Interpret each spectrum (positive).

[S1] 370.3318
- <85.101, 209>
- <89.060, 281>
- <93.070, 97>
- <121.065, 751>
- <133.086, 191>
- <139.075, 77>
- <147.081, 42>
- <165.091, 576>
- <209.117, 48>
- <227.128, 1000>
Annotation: Tentative composition C22H44NO3+. (p = 0.69). Elutes at 10.6 min.
Fragment ions: 165.091 = C10H13O2+; 147.081 = C10H11O+; 139.075 = C8H11O2+; 121.065 = C8H9O+; 93.070 = C7H9+; 85.101 = C6H13+

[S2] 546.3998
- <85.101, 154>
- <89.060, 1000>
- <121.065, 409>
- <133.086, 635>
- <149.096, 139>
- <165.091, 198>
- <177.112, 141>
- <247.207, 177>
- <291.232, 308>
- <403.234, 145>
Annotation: Tentatively CCCCCCCCCc1ccc(OCCOCCOCCOCCOCCOCCOCCO)cc1 or a related isomer (C29H52O8, [M+NH4]+). (p = 0.52). Elutes at 10.6 min.
Fragment ions: 403.234 = C20H35O8+; 291.232 = C19H31O2+; 247.207 = C17H27O+; 165.091 = C10H13O2+; 149.096 = C10H13O+; 121.065 = C8H9O+; 85.101 = C6H13+
Structure candidates for C29H52O8 [M+NH4]+, most likely first: CCCCCCCCCc1ccc(OCCOCCOCCOCCOCCOCCOCCO)cc1: 23%; CCCCCCC(C)(C)c1ccc(OCCOCCOCCOCCOCCOCCOCCO)cc1: 11%; CCCCCCCCCc1ccccc1OCCOCCOCCOCCOCCOCCOCCO: 5%; CCC(C)CCC(CC)c1ccc(OCCOCCOCCOCCOCCOCCOCCO)cc1: 4%; something else: 57%

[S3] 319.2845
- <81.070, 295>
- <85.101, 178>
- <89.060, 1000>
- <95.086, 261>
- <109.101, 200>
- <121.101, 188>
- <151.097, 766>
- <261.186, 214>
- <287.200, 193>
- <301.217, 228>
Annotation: Tentative composition C18H39O4+. (p = 0.57). Elutes at 10.6 min.
Fragment ions: 151.097 = C6H15O4+; 121.101 = C9H13+; 109.101 = C8H13+; 95.086 = C7H11+; 85.101 = C6H13+; 81.070 = C6H9+

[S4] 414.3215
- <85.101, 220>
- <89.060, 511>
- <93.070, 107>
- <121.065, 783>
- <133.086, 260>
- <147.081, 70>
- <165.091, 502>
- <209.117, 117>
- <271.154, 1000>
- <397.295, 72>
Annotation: Ion C23H44NO5+, likely [M+NH4]+ of C23H40O5; structure open. (p = 1.00). Elutes at 10.6 min.
Fragment ions: 397.295 = C23H41O5+ (loss of NH3); 271.154 = C14H23O5+; 209.117 = C12H17O3+; 165.091 = C10H13O2+; 147.081 = C10H11O+; 121.065 = C8H9O+; 93.070 = C7H9+; 85.101 = C6H13+
Structure candidates for C23H40O5 [M+NH4]+, most likely first: CCCCCCC(C)(C)c1ccc(OCCOCCOCCOCCO)cc1: 30%; something else: 70%

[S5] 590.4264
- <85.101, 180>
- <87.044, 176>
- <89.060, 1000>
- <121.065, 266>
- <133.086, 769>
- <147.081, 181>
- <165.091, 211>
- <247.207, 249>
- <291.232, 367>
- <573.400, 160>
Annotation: Tentatively CCCCCCCCCc1ccc(OCCOCCOCCOCCOCCOCCOCCOCCO)cc1 or a related isomer (C31H56O9, [M+NH4]+). Likely class: Phenol ethers. (p = 0.52). Elutes at 10.6 min.
Fragment ions: 573.400 = C31H57O9+ (loss of NH3); 291.232 = C19H31O2+; 247.207 = C17H27O+; 165.091 = C10H13O2+; 147.081 = C10H11O+; 121.065 = C8H9O+; 87.044 = C4H7O2+; 85.101 = C6H13+
Structure candidates for C31H56O9 [M+NH4]+, most likely first: CCCCCCCCCc1ccc(OCCOCCOCCOCCOCCOCCOCCOCCO)cc1: 30%; CCCCCCC(C)(C)c1ccc(OCCOCCOCCOCCOCCOCCOCCOCCO)cc1: 20%; something else: 50%

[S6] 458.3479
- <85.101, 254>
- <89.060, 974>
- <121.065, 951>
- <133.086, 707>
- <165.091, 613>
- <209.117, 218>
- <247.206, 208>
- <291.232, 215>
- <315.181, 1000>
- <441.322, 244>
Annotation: Tentatively CCCCCCCCCc1ccc(OCCOCCOCCOCCOCCO)cc1 or a related isomer (C25H44O6, [M+NH4]+). Likely class: Benzene and substituted derivatives. (p = 0.51). Elutes at 10.6 min.
Fragment ions: 441.322 = C25H45O6+ (loss of NH3); 315.181 = C16H27O6+; 247.206 = C17H27O+; 209.117 = C12H17O3+; 165.091 = C10H13O2+; 121.065 = C8H9O+; 85.101 = C6H13+
Structure candidates for C25H44O6 [M+NH4]+, most likely first: CCCCCCC(C)(C)c1ccc(OCCOCCOCCOCCOCCO)cc1: 28%; CCCCCCCCCc1ccc(OCCOCCOCCOCCOCCO)cc1: 14%; something else: 58%

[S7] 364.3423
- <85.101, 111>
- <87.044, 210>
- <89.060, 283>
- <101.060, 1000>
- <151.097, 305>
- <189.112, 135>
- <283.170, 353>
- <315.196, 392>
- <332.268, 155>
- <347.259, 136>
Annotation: Tentative composition C20H46NO4+. A better scan would help confirm this. (p = 0.70). Elutes at 10.6 min.
Fragment ions: 151.097 = C6H15O4+; 101.060 = C5H9O2+; 87.044 = C4H7O2+; 85.101 = C6H13+
Structure candidates for C20H42O4 [M+NH4]+, most likely first: 2-[2-(2-tetradecoxyethoxy)ethoxy]ethanol, CCCCCCCCCCCCCCOCCOCCOCCO: 28%; 2-[2-(2-tetradecan-2-yloxyethoxy)ethoxy]ethanol, CCCCCCCCCCCCC(C)OCCOCCOCCO: 4%; something else: 68%

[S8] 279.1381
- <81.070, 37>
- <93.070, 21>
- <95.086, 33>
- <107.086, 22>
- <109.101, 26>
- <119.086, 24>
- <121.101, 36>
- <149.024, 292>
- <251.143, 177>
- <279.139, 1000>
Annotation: Tentative composition C19H19O2+. Elutes at 10.6 min.

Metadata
Source given for the study: Ocean Environmental Samples
MS platform: Q Exactive
Run details: method: Q Exactive
Project: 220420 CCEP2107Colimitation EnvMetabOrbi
Keywords: Ocean
